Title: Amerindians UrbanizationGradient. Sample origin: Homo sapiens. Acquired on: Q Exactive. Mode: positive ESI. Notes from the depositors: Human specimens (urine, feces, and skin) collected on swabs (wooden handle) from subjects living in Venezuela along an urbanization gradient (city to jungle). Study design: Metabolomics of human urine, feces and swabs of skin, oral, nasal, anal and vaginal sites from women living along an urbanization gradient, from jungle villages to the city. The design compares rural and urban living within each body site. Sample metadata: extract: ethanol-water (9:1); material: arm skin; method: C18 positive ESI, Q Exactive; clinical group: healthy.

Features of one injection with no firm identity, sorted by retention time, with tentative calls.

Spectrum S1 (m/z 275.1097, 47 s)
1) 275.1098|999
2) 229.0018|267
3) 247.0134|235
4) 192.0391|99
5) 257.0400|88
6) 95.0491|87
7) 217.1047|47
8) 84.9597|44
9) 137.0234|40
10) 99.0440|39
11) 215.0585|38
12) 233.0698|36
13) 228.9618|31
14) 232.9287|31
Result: No confident formula. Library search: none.

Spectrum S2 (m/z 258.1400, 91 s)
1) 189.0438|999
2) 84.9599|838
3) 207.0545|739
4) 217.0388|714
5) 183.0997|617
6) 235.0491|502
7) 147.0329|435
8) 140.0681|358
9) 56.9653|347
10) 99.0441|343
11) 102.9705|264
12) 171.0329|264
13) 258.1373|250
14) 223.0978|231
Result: No confident formula. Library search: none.

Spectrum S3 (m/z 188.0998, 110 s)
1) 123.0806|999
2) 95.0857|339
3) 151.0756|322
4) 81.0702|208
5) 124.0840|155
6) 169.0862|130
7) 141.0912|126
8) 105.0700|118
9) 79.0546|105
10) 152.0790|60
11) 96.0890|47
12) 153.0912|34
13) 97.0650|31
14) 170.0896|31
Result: C9H15O4+; most likely C9H14O4 as [M+H]+. No structure assigned. The selected precursor is its M+1 isotope peak.

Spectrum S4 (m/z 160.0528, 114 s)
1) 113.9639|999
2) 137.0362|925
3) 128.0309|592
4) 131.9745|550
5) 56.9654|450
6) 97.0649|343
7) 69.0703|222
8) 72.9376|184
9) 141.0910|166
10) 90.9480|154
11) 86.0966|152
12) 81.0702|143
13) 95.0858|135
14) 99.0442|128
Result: Small ions: 97.0649 C6H9O+, 95.0858 C7H11+, 81.0702 C6H9+, 69.0703 C5H9+. No confident formula. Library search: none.

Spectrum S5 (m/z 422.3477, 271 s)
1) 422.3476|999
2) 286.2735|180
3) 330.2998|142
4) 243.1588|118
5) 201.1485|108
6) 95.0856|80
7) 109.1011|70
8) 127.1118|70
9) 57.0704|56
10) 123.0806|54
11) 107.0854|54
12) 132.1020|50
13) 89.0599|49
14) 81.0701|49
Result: C22H48NO6+; most likely C22H48NO6 as [M]+. No structure assigned.
Possible structures for C22H48NO6 [M]+ (probability): CCCCCCCCCCCC[N+](CCOCCO)(CC(O)CO)CC(O)CO (in silico): 0.11; other: 0.89
Peak assignments: 57.0704 = C4H9+; 81.0701 = C6H9+; 95.0856 = C7H11+; 107.0854 = C8H11+; 109.1011 = C8H13+; 127.1118 = C8H15O+; 132.1020 = C6H14NO2+; 201.1485 = C11H21O3+; 286.2735 = C17H36NO2+; 330.2998 = C19H40NO3+ loss of C3H8O3; 422.3476 = C22H48NO6+ precursor

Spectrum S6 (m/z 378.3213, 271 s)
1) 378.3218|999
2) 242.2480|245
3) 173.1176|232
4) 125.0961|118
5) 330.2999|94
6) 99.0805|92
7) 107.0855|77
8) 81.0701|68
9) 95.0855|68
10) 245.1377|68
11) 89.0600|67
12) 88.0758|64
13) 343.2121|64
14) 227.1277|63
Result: Ion formula probably C20H44NO5+.
Peak assignments: 81.0701 = C6H9+; 88.0758 = C4H10NO+; 95.0855 = C7H11+; 99.0805 = C6H11O+; 107.0855 = C8H11+; 173.1176 = C9H17O3+; 242.2480 = C15H32NO+; 330.2999 = C19H40NO3+ loss of CH4O2; 378.3218 = C20H44NO5+ precursor

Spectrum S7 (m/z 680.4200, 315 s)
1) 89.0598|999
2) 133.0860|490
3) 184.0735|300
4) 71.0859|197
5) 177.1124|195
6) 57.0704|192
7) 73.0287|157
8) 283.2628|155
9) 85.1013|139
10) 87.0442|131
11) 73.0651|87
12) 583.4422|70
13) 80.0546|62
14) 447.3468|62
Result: Tentative formulas, best first: C37H62NO8S+ 0.58. Top candidate: [M+H]+ of C37H61NO8S. If C37H62NO8S+: main product ions: 447.3468 C28H47O4+, 283.2628 C18H35O2+, 87.0442 C4H7O2+, 85.1013 C6H13+, 73.0651 C4H9O+, 73.0287 C3H5O2+, 71.0859 C5H11+, 57.0704 C4H9+. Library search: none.

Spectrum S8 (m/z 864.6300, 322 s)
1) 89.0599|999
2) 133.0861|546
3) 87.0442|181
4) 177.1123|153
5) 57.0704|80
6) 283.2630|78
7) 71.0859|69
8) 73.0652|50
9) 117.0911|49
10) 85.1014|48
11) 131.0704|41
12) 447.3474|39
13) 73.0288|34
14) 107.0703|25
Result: C42H90NO16+; most likely C42H86O16 as [M+NH4]+. No structure assigned. Likely class: Organooxygen compounds.
Possible structures for C42H86O16 [M+NH4]+ (probability): CCCCCCCCCCCCOCCOCCOCCOCCOCCOCCOCCOCCOCCOCCOCCOCCOCCOCCOCCO: 0.30; other: 0.70
Peak assignments: 57.0704 = C4H9+; 71.0859 = C5H11+; 73.0652 = C4H9O+; 85.1014 = C6H13+; 87.0442 = C4H7O2+; 89.0599 = C4H9O2+; 117.0911 = C6H13O2+; 131.0704 = C6H11O3+; 133.0861 = C6H13O3+; 177.1123 = C8H17O4+; 283.2630 = C18H35O2+

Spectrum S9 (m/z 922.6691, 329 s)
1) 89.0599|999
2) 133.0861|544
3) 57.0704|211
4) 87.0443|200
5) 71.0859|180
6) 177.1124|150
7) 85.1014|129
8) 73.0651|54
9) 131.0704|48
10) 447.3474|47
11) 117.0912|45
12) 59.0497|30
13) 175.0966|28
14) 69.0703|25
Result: C45H96NO17+; most likely C45H92O17 as [M+NH4]+. No structure assigned. Likely class: Organooxygen compounds.
Possible structures for C45H92O17 [M+NH4]+ (probability): CCCCCCCCCCCCCOCCOCCOCCOCCOCCOCCOCCOCCOCCOCCOCCOCCOCCOCCOCCOCCO: 0.41; CC(C)CCCCCCCCCCOCCOCCOCCOCCOCCOCCOCCOCCOCCOCCOCCOCCOCCOCCOCCOCCO: 0.03; other: 0.56
Peak assignments: 57.0704 = C4H9+; 71.0859 = C5H11+; 73.0651 = C4H9O+; 85.1014 = C6H13+; 87.0443 = C4H7O2+; 89.0599 = C4H9O2+; 117.0912 = C6H13O2+; 131.0704 = C6H11O3+; 133.0861 = C6H13O3+; 177.1124 = C8H17O4+; 447.3474 = C28H47O4+

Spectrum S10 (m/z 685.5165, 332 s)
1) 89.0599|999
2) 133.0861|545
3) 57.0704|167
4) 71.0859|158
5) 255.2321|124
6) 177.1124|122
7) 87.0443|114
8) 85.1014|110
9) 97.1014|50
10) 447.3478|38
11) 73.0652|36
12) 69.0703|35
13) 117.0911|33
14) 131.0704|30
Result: Small ions: 133.0861 C6H13O3+, 97.1014 C7H13+, 89.0599 C4H9O2+, 87.0443 C4H7O2+, 85.1014 C6H13+, 71.0859 C5H11+, 57.0704 C4H9+. Often a marker: 133.0861 (polyethylene glycol unit), 89.0599 (polyethylene glycol unit); isomers are possible. No confident formula. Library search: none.

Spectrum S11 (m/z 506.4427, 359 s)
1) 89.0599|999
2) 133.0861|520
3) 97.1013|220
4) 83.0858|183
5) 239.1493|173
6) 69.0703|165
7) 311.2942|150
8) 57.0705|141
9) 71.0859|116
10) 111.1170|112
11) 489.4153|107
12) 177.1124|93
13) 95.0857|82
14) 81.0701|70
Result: Precursor loses NH3 to 489.4153. Tentative formulas, best first: C28H60NO6+ 0.89. Top candidate: [M+NH4]+ of C28H56O6. If C28H60NO6+: fragment formulas: 489.4153 C28H57O6+, 239.1493 C10H23O6+, 111.1170 C8H15+, 97.1013 C7H13+, 95.0857 C7H11+, 83.0858 C6H11+, 81.0701 C6H9+, 71.0859 C5H11+, 69.0703 C5H9+, 57.0705 C4H9+. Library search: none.

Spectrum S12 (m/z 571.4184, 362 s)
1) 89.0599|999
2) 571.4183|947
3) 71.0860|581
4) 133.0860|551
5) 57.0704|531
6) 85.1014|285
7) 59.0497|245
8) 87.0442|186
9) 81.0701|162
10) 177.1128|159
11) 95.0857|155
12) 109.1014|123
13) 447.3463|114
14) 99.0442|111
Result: Small ions: 133.0860 C6H13O3+, 109.1014 C8H13+, 99.0442 C5H7O2+, 95.0857 C7H11+, 89.0599 C4H9O2+, 87.0442 C4H7O2+, 85.1014 C6H13+, 81.0701 C6H9+, 71.0860 C5H11+, 59.0497 C3H7O+, 57.0704 C4H9+. Often a marker: 133.0860 (polyethylene glycol unit), 89.0599 (polyethylene glycol unit); isomers are possible. Tentative formulas, best first: C32H59O8+ 0.30. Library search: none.

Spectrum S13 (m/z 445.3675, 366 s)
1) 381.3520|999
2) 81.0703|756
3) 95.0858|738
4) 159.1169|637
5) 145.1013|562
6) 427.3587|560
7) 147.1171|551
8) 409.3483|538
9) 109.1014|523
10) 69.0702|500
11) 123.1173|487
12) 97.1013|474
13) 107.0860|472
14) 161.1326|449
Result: C29H49O3+; most likely C29H48O3 as [M+H]+. No structure assigned.
Peak assignments: 69.0702 = C5H9+; 81.0703 = C6H9+; 95.0858 = C7H11+; 97.1013 = C7H13+; 107.0860 = C8H11+; 109.1014 = C8H13+; 123.1173 = C9H15+; 145.1013 = C11H13+; 147.1171 = C11H15+; 159.1169 = C12H15+; 161.1326 = C12H17+; 381.3520 = C28H45+ loss of CH2O2 + H2O; 409.3483 = C29H45O+ loss of 2 H2O; 427.3587 = C29H47O2+ loss of H2O

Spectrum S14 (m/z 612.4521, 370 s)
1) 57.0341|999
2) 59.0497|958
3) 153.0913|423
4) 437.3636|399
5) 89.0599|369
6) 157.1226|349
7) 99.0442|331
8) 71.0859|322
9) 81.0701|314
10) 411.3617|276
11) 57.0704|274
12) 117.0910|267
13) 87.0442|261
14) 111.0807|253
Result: Small ions: 157.1226 C9H17O2+, 111.0807 C7H11O+, 99.0442 C5H7O2+, 89.0599 C4H9O2+, 87.0442 C4H7O2+, 81.0701 C6H9+, 71.0859 C5H11+, 59.0497 C3H7O+, 57.0704 C4H9+, 57.0341 C3H5O+. Often a marker: 89.0599 (polyethylene glycol unit); isomers are possible. No confident formula. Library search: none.

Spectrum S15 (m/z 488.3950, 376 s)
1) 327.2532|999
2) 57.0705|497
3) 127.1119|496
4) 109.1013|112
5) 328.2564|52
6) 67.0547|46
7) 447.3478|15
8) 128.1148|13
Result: Ion formula probably C27H54NO6+.
Peak assignments: 57.0705 = C4H9+; 67.0547 = C5H7+; 109.1013 = C8H13+; 127.1119 = C8H15O+; 327.2532 = C19H35O4+

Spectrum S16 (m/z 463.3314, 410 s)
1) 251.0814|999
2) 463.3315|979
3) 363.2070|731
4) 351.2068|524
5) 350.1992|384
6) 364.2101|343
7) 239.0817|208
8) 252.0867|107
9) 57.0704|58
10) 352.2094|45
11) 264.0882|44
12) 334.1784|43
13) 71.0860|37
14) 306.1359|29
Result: [M+H]+ of C30H42N2O2; a weak lead is 1,4-bis(octylamino)anthracene-9,10-dione, CCCCCCCCNc1ccc(NCCCCCCCC)c2c1C(=O)c1ccccc1C2=O or something close to it. Likely class: Anthracenes.
Possible structures for C30H42N2O2 [M+H]+ (probability): 1,4-bis(octylamino)anthracene-9,10-dione, CCCCCCCCNc1ccc(NCCCCCCCC)c2c1C(=O)c1ccccc1C2=O: 0.26; 1,4-bis(2-ethylhexylamino)anthracene-9,10-dione, CCCCC(CC)CNc1ccc(NCC(CC)CCCC)c2c1C(=O)c1ccccc1C2=O: 0.26; other: 0.48
Peak assignments: 57.0704 = C4H9+; 239.0817 = C14H11N2O2+; 251.0814 = C15H11N2O2+; 350.1992 = C22H26N2O2+•; 351.2068 = C22H27N2O2+; 363.2070 = C23H27N2O2+; 463.3315 = C30H43N2O2+ precursor

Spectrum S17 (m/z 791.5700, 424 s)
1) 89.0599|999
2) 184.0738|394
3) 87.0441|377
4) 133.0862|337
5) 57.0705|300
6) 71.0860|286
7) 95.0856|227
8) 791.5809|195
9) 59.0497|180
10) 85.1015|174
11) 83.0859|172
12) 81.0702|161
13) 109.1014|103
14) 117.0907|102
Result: Small ions: 133.0862 C6H13O3+, 109.1014 C8H13+, 95.0856 C7H11+, 89.0599 C4H9O2+, 87.0441 C4H7O2+, 85.1015 C6H13+, 83.0859 C6H11+, 81.0702 C6H9+, 71.0860 C5H11+, 59.0497 C3H7O+, 57.0705 C4H9+. Often a marker: 133.0862 (polyethylene glycol unit), 89.0599 (polyethylene glycol unit); isomers are possible. No confident formula. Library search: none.
